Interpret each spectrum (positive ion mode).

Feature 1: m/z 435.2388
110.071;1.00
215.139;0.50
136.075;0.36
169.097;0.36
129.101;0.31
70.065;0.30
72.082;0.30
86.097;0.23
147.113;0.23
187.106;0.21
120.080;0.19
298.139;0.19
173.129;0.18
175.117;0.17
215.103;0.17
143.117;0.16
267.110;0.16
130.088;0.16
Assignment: By mass alone: 143.117 C7H15N2O+, 136.075 C8H10NO+, 120.080 C8H10N+, 70.065 C4H8N+. Formula: undetermined. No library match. Observed at 2.7 min.

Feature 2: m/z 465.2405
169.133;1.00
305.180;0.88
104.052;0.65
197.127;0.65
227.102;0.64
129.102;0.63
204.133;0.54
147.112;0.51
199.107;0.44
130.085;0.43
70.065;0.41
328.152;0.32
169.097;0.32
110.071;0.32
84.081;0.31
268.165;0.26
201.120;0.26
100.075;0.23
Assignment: By mass alone: 169.133 C9H17N2O+, 147.112 C6H15N2O2+, 129.102 C6H13N2O+, 100.075 C5H10NO+, 84.081 C5H10N+, 70.065 C4H8N+. Formula: undetermined. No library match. Observed at 2.8 min.

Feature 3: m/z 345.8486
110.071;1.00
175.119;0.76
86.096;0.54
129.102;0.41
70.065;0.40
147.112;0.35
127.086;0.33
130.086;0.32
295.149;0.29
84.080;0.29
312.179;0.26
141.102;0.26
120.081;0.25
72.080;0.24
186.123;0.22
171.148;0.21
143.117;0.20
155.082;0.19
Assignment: By mass alone: 143.117 C7H15N2O+, 141.102 C7H13N2O+, 130.086 C6H12NO2+, 120.081 C8H10N+, 110.071 C5H8N3+, 86.096 C5H12N+, 84.080 C5H10N+, 72.080 C4H10N+, 70.065 C4H8N+. Formula: undetermined. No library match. Observed at 2.6 min.

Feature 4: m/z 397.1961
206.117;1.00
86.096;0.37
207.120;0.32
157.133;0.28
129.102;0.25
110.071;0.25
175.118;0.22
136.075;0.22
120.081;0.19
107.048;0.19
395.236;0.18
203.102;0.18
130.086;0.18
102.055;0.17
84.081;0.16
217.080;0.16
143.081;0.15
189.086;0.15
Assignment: By mass alone: 157.133 C8H17N2O+, 136.075 C8H10NO+, 129.102 C6H13N2O+, 120.081 C8H10N+, 102.055 C4H8NO2+, 86.096 C5H12N+, 84.081 C5H10N+. Formula: undetermined. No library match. Observed at 2.6 min.

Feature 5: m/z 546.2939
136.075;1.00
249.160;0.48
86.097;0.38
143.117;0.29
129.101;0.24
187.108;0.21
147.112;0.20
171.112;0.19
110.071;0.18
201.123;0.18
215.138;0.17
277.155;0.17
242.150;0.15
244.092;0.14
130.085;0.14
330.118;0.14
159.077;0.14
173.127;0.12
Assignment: By mass alone: 171.112 C8H15N2O2+, 130.085 C6H12NO2+, 86.097 C5H12N+. Formula: undetermined. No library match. Observed at 2.8 min.

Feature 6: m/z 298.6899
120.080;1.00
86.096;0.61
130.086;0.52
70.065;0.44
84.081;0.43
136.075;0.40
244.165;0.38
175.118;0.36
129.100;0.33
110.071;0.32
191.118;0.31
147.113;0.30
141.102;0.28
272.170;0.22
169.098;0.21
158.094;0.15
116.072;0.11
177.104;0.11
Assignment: By mass alone: 86.096 C5H12N+, 70.065 C4H8N+. Formula: undetermined. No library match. Observed at 2.6 min.

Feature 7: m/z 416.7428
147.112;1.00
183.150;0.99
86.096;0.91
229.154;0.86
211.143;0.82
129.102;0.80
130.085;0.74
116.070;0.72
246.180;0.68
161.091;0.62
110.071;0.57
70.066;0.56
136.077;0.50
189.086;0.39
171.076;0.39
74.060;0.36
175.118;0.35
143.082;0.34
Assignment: By mass alone: 161.091 C6H13N2O3+, 147.112 C6H15N2O2+, 129.102 C6H13N2O+, 116.070 C5H10NO2+, 110.071 C5H8N3+, 86.096 C5H12N+, 74.060 C3H8NO+, 70.066 C4H8N+. Formula: undetermined. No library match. Observed at 2.6 min.

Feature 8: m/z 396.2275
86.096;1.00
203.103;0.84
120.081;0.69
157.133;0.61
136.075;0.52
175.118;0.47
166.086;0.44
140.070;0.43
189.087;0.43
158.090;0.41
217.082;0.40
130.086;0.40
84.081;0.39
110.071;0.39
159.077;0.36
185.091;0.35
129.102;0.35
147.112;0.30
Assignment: By mass alone: 166.086 C9H12NO2+, 157.133 C8H17N2O+, 147.112 C6H15N2O2+, 140.070 C7H10NO2+, 130.086 C6H12NO2+, 129.102 C6H13N2O+, 120.081 C8H10N+, 86.096 C5H12N+, 84.081 C5H10N+. Formula: undetermined. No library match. Observed at 2.6 min.

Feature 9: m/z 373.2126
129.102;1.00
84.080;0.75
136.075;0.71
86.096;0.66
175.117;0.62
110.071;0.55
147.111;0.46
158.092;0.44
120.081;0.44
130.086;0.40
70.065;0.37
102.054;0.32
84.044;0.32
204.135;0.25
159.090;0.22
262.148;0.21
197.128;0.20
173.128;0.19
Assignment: By mass alone: 173.128 C8H17N2O2+, 136.075 C8H10NO+, 129.102 C6H13N2O+, 102.054 C4H8NO2+, 86.096 C5H12N+, 84.080 C5H10N+, 84.044 C4H6NO+, 70.065 C4H8N+. Formula: undetermined. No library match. Observed at 2.7 min.

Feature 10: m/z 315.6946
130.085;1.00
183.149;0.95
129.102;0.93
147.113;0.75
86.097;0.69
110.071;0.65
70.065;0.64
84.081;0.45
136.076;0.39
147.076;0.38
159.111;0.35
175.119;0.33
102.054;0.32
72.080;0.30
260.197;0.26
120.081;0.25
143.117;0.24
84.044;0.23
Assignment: By mass alone: 102.054 C4H8NO2+, 84.044 C4H6NO+, 72.080 C4H10N+, 70.065 C4H8N+. Formula: undetermined. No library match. Observed at 2.5 min.

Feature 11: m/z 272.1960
86.096;1.00 C5H12N+ (C8H14N2O3 lost)
130.086;0.68 C6H12NO2+ (C7H14N2O lost)
84.081;0.64 C5H10N+ (C8H16N2O3 lost)
147.112;0.53 C6H15N2O2+ (C7H11NO lost)
129.102;0.40 C6H13N2O+ (C7H13NO2 lost)
218.149;0.36 C9H20N3O3+ (C4H6 lost)
110.071;0.34 C5H8N3+ (C8H18O3 lost)
185.163;0.23 C10H21N2O+ (C3H5NO2 lost)
120.080;0.22 C8H10N+ (C5H16N2O3 lost)
72.080;0.18 C4H10N+
157.133;0.14 C8H17N2O+ (C5H9NO2 lost)
70.064;0.09 C4H8N+
175.117;0.08
136.075;0.08 C8H10NO+ (C5H16N2O2 lost)
87.099;0.07
84.044;0.07 C4H6NO+ (C9H20N2O2 lost)
212.070;0.07
201.123;0.07 C9H17N2O3+ (C4H9N lost)
Assignment: Tentative composition C13H26N3O3+. The call may need more than this one scan. Confidence 0.55. Observed at 2.8 min.

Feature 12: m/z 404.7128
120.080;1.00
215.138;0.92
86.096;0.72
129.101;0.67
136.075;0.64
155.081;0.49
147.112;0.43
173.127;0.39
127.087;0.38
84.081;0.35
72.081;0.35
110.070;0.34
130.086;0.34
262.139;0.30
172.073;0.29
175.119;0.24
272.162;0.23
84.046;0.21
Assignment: By mass alone: 147.112 C6H15N2O2+, 136.075 C8H10NO+, 130.086 C6H12NO2+, 129.101 C6H13N2O+, 127.087 C6H11N2O+, 120.080 C8H10N+, 86.096 C5H12N+, 84.081 C5H10N+, 72.081 C4H10N+. Formula: undetermined. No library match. Observed at 2.8 min.

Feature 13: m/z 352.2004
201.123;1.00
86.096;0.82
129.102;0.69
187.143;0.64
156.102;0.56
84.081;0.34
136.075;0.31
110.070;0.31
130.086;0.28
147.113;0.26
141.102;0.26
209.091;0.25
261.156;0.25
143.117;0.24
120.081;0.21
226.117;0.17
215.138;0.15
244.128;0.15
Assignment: By mass alone: 156.102 C8H14NO2+, 141.102 C7H13N2O+, 136.075 C8H10NO+, 130.086 C6H12NO2+, 129.102 C6H13N2O+, 120.081 C8H10N+, 110.070 C5H8N3+, 86.096 C5H12N+, 84.081 C5H10N+. Formula: undetermined. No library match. Observed at 2.7 min.

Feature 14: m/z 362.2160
109.100;1.00 C8H13+
120.080;0.84 C8H10N+
187.143;0.66
110.071;0.66
86.096;0.64 C5H12N+
129.102;0.58
173.128;0.56
175.119;0.53
362.216;0.53 C17H32NO7+ precursor
136.075;0.50 C8H10NO+
85.029;0.46 C4H5O2+
95.085;0.40 C7H11+
130.085;0.39 C6H12NO2+
244.163;0.39
316.210;0.37 C16H30NO5+ (CH2O2 lost)
84.080;0.36 C5H10N+
147.113;0.36
165.091;0.35
Assignment: Probably CAR 10:1;O3, C17H31NO7, as [M+H]+. This scan alone may not settle the call. Confidence 0.75. Observed at 2.9 min.

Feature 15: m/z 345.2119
86.096;1.00 C5H12N+
120.080;0.68 C8H10N+
147.112;0.56 C6H15N2O2+ (C9H14N2O3 lost)
175.119;0.53 C6H15N4O2+ (C9H14O3 lost)
110.070;0.53 C5H8N3+
201.122;0.51 C9H17N2O3+ (C6H12N2O2 lost)
84.080;0.45 C5H10N+
116.069;0.39 C5H10NO2+
129.101;0.38 C6H13N2O+
187.106;0.38 C8H15N2O3+ (C7H14N2O2 lost)
169.096;0.37 C8H13N2O2+ (C7H16N2O3 lost)
329.111;0.37
130.086;0.35 C6H12NO2+
141.101;0.34 C7H13N2O+
72.081;0.33 C4H10N+
136.076;0.28 C8H10NO+
134.081;0.27 C5H12NO3+
143.118;0.26 C7H15N2O+
Assignment: Ion C15H29N4O5+, likely [M+H]+ of C15H28N4O5; structure open. This scan alone may not settle the call. Confidence 0.93. Observed at 2.9 min.
Chance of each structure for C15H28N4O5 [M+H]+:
  0.17 Asn-Val-Leu, CC(C)CC(NC(=O)C(NC(=O)C(N)CC(N)=O)C(C)C)C(=O)O
  0.05 Asn-Val-Ile, CCC(C)C(NC(=O)C(NC(=O)C(N)CC(N)=O)C(C)C)C(=O)O
  0.78 something else

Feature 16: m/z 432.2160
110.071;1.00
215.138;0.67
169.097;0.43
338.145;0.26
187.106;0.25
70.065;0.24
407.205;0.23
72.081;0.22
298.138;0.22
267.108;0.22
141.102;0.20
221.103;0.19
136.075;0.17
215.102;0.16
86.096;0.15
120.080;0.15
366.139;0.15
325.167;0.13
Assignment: By mass alone: 141.102 C7H13N2O+, 136.075 C8H10NO+, 120.080 C8H10N+, 86.096 C5H12N+, 72.081 C4H10N+, 70.065 C4H8N+. Formula: undetermined. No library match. Observed at 2.7 min.

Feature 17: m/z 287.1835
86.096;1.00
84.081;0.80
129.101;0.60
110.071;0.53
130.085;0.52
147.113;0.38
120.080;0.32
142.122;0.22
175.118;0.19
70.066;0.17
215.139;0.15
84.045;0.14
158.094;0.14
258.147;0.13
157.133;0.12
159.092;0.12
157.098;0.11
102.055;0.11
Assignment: By mass alone: 157.133 C8H17N2O+, 142.122 C8H16NO+, 120.080 C8H10N+, 110.071 C5H8N3+, 86.096 C5H12N+. Formula: undetermined. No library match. Observed at 2.5 min.

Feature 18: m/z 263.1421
120.081;1.00 C8H10N+ (C3H13NO3S lost)
110.071;0.57
72.081;0.41 C4H10N+ (C7H13NO3S lost)
84.081;0.38 C5H10N+ (C6H13NO3S lost)
129.102;0.38 C6H13N2O+ (C5H10O2S lost)
86.097;0.34
136.074;0.24 C8H10NO+ (C3H13NO2S lost)
130.086;0.18 C6H12NO2+ (C5H11NOS lost)
70.065;0.17 C4H8N+ (C7H15NO3S lost)
162.058;0.17 C6H12NO2S+ (C5H11NO lost)
175.118;0.14
130.066;0.13
158.091;0.13
123.118;0.11
156.077;0.11
91.053;0.11 C7H7+ (C4H16N2O3S lost)
103.056;0.10
146.061;0.10
Assignment: Ion C11H23N2O3S+, likely [M+H]+ of C11H22N2O3S; structure open. This scan alone may not settle the call. Confidence 0.71. Observed at 2.6 min.
Chance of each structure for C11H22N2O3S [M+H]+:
  0.25 methionylisoleucine, CCC(C)C(NC(=O)C(N)CCSC)C(=O)O
  0.03 CSCCC(N)C(=O)NC(C(=O)O)C(C)(C)C
  0.72 something else

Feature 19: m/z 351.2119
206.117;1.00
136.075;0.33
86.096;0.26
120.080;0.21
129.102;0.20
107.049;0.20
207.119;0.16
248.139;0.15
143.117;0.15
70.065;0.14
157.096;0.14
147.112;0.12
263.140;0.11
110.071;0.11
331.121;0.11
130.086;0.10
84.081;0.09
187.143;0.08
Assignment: By mass alone: 157.096 C7H13N2O2+, 147.112 C6H15N2O2+, 143.117 C7H15N2O+, 136.075 C8H10NO+, 130.086 C6H12NO2+, 129.102 C6H13N2O+, 120.080 C8H10N+, 110.071 C5H8N3+, 107.049 C7H7O+, 86.096 C5H12N+, 84.081 C5H10N+, 70.065 C4H8N+. Formula: undetermined. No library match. Observed at 2.8 min.

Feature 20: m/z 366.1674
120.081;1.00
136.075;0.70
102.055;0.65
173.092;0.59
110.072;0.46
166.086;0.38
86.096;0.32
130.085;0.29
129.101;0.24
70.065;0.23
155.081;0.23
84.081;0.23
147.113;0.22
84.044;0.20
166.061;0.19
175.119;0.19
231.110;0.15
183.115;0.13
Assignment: By mass alone: 155.081 C7H11N2O2+, 102.055 C4H8NO2+, 86.096 C5H12N+, 84.081 C5H10N+, 84.044 C4H6NO+, 70.065 C4H8N+. Formula: undetermined. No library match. Observed at 2.6 min.

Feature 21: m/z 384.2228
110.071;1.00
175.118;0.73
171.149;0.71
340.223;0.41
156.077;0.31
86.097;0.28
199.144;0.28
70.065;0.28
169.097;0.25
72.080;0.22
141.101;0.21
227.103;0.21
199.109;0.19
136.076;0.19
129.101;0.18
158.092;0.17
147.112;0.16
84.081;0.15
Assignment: By mass alone: 158.092 C6H12N3O2+, 147.112 C6H15N2O2+, 141.101 C7H13N2O+, 86.097 C5H12N+, 84.081 C5H10N+, 72.080 C4H10N+, 70.065 C4H8N+. Formula: undetermined. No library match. Observed at 2.6 min.

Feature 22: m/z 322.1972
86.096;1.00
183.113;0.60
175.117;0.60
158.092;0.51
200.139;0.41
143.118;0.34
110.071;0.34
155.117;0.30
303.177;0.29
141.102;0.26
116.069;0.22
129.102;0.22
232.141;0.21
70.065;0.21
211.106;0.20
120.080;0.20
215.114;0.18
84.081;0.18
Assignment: By mass alone: 141.102 C7H13N2O+, 129.102 C6H13N2O+, 120.080 C8H10N+, 116.069 C5H10NO2+, 86.096 C5H12N+, 84.081 C5H10N+, 70.065 C4H8N+. Formula: undetermined. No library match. Observed at 2.8 min.

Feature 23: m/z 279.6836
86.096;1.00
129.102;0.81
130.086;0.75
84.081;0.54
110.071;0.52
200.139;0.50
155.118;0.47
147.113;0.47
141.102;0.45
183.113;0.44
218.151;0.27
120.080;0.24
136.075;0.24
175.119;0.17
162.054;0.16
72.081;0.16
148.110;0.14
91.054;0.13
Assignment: By mass alone: 72.081 C4H10N+. Formula: undetermined. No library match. Observed at 2.6 min.

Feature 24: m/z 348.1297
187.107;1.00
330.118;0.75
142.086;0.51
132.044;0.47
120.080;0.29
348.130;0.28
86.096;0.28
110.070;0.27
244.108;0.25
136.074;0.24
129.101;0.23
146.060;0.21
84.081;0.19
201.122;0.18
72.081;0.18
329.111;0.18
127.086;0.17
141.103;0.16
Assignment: Neutral losses: H2O to 330.118. By mass alone: 142.086 C7H12NO2+, 127.086 C6H11N2O+, 120.080 C8H10N+, 110.070 C5H8N3+, 86.096 C5H12N+, 84.081 C5H10N+, 72.081 C4H10N+. Candidate ion formulas, none certain: C15H18N5O5+ (score 0.29, explains 89%). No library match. Observed at 2.9 min.

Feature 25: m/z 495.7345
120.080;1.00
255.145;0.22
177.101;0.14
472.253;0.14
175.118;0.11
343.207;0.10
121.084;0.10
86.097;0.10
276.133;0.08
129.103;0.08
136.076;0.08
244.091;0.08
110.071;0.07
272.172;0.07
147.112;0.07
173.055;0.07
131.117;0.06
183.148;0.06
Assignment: By mass alone: 173.055 C6H9N2O4+, 147.112 C6H15N2O2+, 136.076 C8H10NO+, 120.080 C8H10N+. Formula: undetermined. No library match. Observed at 2.8 min.

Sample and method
Sample origin: Mus musculus
MS platform: maXis
Preparation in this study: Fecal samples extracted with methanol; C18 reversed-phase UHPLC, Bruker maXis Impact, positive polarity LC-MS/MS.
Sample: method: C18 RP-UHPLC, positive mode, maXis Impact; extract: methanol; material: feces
Data set: SEED Mouse Fecal
Accession: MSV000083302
